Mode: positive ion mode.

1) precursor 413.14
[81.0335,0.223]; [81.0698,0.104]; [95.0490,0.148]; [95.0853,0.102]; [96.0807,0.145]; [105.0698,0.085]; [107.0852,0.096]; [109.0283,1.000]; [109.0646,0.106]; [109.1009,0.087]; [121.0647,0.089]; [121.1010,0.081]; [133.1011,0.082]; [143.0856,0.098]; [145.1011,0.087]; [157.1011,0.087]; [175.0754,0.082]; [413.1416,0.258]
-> Fragments with one fitting formula: 157.1011 C12H13+, 143.0856 C11H11+, 133.1011 C10H13+, 121.1010 C9H13+, 121.0647 C8H9O+, 109.1009 C8H13+, 109.0646 C7H9O+, 109.0283 C6H5O2+, 107.0852 C8H11+, 105.0698 C8H9+, 96.0807 C6H10N+, 95.0853 C7H11+, 95.0490 C6H7O+, 81.0698 C6H9+, 81.0335 C5H5O+. No formula scored well. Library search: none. It comes off at 7.7 min.

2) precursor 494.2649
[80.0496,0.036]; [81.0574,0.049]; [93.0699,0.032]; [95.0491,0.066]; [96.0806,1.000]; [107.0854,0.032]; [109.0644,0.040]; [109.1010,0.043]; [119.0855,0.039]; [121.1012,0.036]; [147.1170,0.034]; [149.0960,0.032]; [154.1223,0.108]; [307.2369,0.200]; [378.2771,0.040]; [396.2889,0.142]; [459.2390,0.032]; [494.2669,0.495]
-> Fragments with one fitting formula: 154.1223 C9H16NO+, 96.0806 C6H10N+, 95.0491 C6H7O+. No formula scored well. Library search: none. It comes off at 7.7 min.

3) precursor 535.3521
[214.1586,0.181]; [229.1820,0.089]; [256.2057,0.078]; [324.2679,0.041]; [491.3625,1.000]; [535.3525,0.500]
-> No formula scored well. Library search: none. It comes off at 7.8 min.

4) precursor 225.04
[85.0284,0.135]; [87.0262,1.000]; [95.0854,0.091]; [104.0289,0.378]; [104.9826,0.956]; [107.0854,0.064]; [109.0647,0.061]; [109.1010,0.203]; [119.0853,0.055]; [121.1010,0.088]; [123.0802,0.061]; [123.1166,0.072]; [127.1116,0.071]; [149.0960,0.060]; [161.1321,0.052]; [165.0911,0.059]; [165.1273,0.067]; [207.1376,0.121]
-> Fragments with one fitting formula: 85.0284 C4H5O2+. No formula scored well. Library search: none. It comes off at 7.8 min.

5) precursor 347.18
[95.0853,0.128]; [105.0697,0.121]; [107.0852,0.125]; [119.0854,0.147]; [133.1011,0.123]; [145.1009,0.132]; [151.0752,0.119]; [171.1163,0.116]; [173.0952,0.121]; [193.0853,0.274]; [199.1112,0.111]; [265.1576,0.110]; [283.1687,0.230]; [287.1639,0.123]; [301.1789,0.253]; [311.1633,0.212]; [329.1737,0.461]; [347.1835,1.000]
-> Fragments with one fitting formula: 171.1163 C13H15+, 133.1011 C10H13+, 119.0854 C9H11+, 107.0852 C8H11+, 105.0697 C8H9+, 95.0853 C7H11+. No formula scored well. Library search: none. It comes off at 7.8 min.

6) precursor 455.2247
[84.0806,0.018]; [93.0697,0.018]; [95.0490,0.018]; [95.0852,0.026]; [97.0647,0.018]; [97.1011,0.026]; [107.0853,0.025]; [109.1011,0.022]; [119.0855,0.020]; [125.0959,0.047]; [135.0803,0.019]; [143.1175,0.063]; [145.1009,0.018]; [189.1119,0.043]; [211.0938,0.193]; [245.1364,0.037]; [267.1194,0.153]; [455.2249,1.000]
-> Fragments with one fitting formula: 143.1175 C7H15N2O+, 135.0803 C9H11O+, 125.0959 C8H13O+, 119.0855 C9H11+, 109.1011 C8H13+, 107.0853 C8H11+, 97.1011 C7H13+, 97.0647 C6H9O+, 95.0852 C7H11+, 95.0490 C6H7O+, 93.0697 C7H9+, 84.0806 C5H10N+. No formula scored well. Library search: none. It comes off at 7.8 min.

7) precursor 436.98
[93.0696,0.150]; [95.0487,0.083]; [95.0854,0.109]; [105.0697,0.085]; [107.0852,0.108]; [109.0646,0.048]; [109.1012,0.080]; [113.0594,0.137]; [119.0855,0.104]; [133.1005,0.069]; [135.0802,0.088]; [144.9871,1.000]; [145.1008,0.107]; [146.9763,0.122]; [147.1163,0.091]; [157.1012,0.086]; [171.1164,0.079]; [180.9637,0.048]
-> Fragments with one fitting formula: 171.1164 C13H15+, 157.1012 C12H13+, 147.1163 C11H15+, 135.0802 C9H11O+, 133.1005 C10H13+, 119.0855 C9H11+, 113.0594 C6H9O2+, 109.1012 C8H13+, 107.0852 C8H11+, 105.0697 C8H9+, 95.0854 C7H11+, 93.0696 C7H9+. No formula scored well. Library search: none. It comes off at 7.8 min.

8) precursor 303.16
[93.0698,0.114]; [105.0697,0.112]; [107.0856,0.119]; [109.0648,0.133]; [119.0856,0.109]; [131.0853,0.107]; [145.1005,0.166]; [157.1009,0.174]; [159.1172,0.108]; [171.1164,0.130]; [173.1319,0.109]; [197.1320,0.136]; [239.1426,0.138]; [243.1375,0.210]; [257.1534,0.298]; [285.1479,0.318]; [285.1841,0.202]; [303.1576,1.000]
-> Fragments with one fitting formula: 173.1319 C13H17+, 171.1164 C13H15+, 159.1172 C12H15+, 157.1009 C12H13+, 131.0853 C10H11+, 119.0856 C9H11+, 109.0648 C7H9O+, 107.0856 C8H11+, 105.0697 C8H9+, 93.0698 C7H9+. No formula scored well. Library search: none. It comes off at 7.8 min.

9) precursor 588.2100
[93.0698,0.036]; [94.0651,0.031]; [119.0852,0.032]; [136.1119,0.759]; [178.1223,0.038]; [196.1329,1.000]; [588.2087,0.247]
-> Fragments with one fitting formula: 136.1119 C9H14N+. No formula scored well. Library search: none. It comes off at 7.8 min.

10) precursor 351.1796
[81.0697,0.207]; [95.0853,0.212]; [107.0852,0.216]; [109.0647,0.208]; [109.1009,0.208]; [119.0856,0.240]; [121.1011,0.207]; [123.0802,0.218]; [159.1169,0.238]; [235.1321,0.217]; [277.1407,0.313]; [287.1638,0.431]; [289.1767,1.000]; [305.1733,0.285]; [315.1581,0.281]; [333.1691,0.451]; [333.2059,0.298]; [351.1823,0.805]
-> Fragments with one fitting formula: 159.1169 C12H15+, 123.0802 C8H11O+, 121.1011 C9H13+, 119.0856 C9H11+, 109.1009 C8H13+, 109.0647 C7H9O+, 107.0852 C8H11+, 95.0853 C7H11+, 81.0697 C6H9+. No formula scored well. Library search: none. It comes off at 7.8 min.

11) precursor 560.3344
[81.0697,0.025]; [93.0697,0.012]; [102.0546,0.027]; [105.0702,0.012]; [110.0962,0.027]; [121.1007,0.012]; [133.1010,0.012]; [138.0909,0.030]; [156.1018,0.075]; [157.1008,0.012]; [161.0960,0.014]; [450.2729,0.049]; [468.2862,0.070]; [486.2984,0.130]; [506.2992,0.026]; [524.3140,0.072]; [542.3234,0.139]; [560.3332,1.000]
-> Fragments with one fitting formula: 157.1008 C12H13+, 156.1018 C8H14NO2+, 138.0909 C8H12NO+, 133.1010 C10H13+, 121.1007 C9H13+, 110.0962 C7H12N+, 105.0702 C8H9+, 102.0546 C4H8NO2+, 93.0697 C7H9+, 81.0697 C6H9+. No formula scored well. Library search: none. It comes off at 7.8 min.

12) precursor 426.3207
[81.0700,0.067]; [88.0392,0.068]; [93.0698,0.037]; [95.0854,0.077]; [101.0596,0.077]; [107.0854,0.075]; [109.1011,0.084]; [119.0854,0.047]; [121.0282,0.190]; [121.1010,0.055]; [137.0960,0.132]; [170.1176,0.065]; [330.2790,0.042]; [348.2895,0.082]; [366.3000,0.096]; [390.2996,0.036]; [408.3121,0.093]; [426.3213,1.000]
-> Fragments with one fitting formula: 170.1176 C9H16NO2+, 137.0960 C9H13O+, 121.1010 C9H13+, 119.0854 C9H11+, 109.1011 C8H13+, 107.0854 C8H11+, 101.0596 C5H9O2+, 95.0854 C7H11+, 93.0698 C7H9+, 88.0392 C3H6NO2+, 81.0700 C6H9+. No formula scored well. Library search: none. It comes off at 7.9 min.

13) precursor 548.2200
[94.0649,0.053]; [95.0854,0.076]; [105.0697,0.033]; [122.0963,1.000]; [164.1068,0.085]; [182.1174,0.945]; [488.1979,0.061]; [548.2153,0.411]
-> Fragments with one fitting formula: 164.1068 C10H14NO+, 122.0963 C8H12N+, 95.0854 C7H11+, 94.0649 C6H8N+. No formula scored well. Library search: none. It comes off at 7.9 min.

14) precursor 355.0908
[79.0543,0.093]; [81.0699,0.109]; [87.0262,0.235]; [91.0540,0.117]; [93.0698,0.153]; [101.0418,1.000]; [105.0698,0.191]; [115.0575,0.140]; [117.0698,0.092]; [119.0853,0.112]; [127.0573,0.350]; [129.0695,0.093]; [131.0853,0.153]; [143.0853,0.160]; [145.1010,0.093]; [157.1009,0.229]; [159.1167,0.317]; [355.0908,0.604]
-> Fragments with one fitting formula: 157.1009 C12H13+, 143.0853 C11H11+, 131.0853 C10H11+, 129.0695 C10H9+, 119.0853 C9H11+, 117.0698 C9H9+, 105.0698 C8H9+, 93.0698 C7H9+, 91.0540 C7H7+, 81.0699 C6H9+, 79.0543 C6H7+. No formula scored well. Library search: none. It comes off at 7.9 min.

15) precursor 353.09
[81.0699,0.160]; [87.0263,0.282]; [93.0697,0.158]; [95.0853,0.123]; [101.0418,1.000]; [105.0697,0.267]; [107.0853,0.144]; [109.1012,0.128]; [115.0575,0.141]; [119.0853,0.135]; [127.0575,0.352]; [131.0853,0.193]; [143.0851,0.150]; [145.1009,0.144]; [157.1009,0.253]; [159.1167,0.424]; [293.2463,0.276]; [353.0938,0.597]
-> Fragments with one fitting formula: 159.1167 C12H15+, 157.1009 C12H13+, 143.0851 C11H11+, 131.0853 C10H11+, 119.0853 C9H11+, 109.1012 C8H13+, 107.0853 C8H11+, 105.0697 C8H9+, 95.0853 C7H11+, 93.0697 C7H9+, 81.0699 C6H9+. No formula scored well. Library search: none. It comes off at 7.9 min.

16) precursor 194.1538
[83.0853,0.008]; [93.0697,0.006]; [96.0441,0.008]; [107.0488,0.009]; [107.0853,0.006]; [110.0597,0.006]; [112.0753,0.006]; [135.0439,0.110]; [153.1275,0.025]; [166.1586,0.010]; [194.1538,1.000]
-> Fragments with one fitting formula: 166.1586 C11H20N+, 153.1275 C10H17O+, 112.0753 C6H10NO+, 110.0597 C6H8NO+, 107.0853 C8H11+, 107.0488 C7H7O+, 96.0441 C5H6NO+, 93.0697 C7H9+, 83.0853 C6H11+. No formula scored well. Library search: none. It comes off at 8.0 min.

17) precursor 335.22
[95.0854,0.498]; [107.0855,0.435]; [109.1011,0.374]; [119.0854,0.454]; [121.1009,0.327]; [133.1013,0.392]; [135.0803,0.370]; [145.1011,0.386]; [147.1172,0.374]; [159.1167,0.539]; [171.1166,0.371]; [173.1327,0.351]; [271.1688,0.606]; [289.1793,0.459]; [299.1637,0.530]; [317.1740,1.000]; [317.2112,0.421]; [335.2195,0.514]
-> Fragments with one fitting formula: 173.1327 C13H17+, 171.1166 C13H15+, 159.1167 C12H15+, 135.0803 C9H11O+, 133.1013 C10H13+, 121.1009 C9H13+, 119.0854 C9H11+, 109.1011 C8H13+, 107.0855 C8H11+, 95.0854 C7H11+. No formula scored well. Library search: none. It comes off at 8.0 min.

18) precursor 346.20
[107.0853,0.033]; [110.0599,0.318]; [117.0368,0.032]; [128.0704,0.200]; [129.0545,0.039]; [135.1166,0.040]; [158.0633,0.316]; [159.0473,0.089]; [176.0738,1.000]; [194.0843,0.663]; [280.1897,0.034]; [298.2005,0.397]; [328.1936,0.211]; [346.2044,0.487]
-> Fragments with one fitting formula: 128.0704 C6H10NO2+, 110.0599 C6H8NO+. No formula scored well. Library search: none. It comes off at 8.0 min.

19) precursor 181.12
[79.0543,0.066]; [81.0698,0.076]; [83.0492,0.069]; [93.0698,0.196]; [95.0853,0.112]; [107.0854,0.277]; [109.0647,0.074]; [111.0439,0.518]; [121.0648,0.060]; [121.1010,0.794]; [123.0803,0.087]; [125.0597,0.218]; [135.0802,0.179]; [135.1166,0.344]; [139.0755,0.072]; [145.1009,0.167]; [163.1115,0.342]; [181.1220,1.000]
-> Fragments with one fitting formula: 135.0802 C9H11O+, 123.0803 C8H11O+, 121.0648 C8H9O+, 109.0647 C7H9O+, 107.0854 C8H11+. No formula scored well. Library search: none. It comes off at 8.1 min.

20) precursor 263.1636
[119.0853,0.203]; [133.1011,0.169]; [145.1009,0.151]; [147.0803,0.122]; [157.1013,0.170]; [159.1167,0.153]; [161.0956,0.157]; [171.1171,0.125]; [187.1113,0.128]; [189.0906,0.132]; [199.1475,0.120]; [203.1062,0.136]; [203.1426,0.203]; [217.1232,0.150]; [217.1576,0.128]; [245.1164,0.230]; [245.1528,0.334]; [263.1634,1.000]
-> Fragments with one fitting formula: 171.1171 C13H15+, 159.1167 C12H15+, 157.1013 C12H13+, 133.1011 C10H13+, 119.0853 C9H11+. No formula scored well. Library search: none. It comes off at 8.1 min.

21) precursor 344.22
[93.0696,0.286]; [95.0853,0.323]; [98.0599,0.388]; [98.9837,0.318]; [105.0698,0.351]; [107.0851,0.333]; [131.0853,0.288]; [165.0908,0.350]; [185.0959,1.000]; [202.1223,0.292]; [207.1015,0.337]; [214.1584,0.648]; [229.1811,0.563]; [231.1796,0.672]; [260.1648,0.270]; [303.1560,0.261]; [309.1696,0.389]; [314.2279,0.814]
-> Fragments with one fitting formula: 131.0853 C10H11+, 107.0851 C8H11+, 105.0698 C8H9+, 98.0599 C5H8NO+, 95.0853 C7H11+, 93.0696 C7H9+. No formula scored well. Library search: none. It comes off at 8.1 min.

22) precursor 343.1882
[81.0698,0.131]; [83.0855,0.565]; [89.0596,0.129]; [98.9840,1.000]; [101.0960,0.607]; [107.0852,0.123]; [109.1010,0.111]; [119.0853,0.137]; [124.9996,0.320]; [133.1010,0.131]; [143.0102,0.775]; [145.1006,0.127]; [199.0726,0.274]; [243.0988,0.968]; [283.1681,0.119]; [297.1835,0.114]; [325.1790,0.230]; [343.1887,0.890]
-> Fragments with one fitting formula: 133.1010 C10H13+, 119.0853 C9H11+, 109.1010 C8H13+, 107.0852 C8H11+, 101.0960 C6H13O+, 89.0596 C4H9O2+, 83.0855 C6H11+, 81.0698 C6H9+. No formula scored well. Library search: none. It comes off at 8.1 min.

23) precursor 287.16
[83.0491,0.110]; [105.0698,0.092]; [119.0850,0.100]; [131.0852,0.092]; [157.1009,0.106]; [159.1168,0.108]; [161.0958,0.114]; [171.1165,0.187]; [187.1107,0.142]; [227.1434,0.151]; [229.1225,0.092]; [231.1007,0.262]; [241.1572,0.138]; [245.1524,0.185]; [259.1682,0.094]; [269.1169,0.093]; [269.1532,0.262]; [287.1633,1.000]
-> Fragments with one fitting formula: 159.1168 C12H15+, 131.0852 C10H11+, 119.0850 C9H11+, 105.0698 C8H9+, 83.0491 C5H7O+. No formula scored well. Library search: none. It comes off at 8.2 min.

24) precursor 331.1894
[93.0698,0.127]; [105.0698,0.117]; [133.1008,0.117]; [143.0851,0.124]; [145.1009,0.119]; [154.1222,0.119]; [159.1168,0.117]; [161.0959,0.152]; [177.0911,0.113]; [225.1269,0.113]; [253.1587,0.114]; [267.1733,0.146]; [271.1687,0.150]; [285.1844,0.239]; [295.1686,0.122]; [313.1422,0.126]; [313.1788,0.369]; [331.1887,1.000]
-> Fragments with one fitting formula: 159.1168 C12H15+, 154.1222 C9H16NO+, 143.0851 C11H11+, 133.1008 C10H13+, 105.0698 C8H9+, 93.0698 C7H9+. No formula scored well. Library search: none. It comes off at 8.2 min.

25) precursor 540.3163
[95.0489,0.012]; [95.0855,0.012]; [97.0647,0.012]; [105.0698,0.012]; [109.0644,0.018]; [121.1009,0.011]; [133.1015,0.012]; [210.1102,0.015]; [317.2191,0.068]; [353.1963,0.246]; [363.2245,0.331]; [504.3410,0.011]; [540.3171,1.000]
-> Fragments with one fitting formula: 109.0644 C7H9O+. No formula scored well. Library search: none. It comes off at 8.3 min.
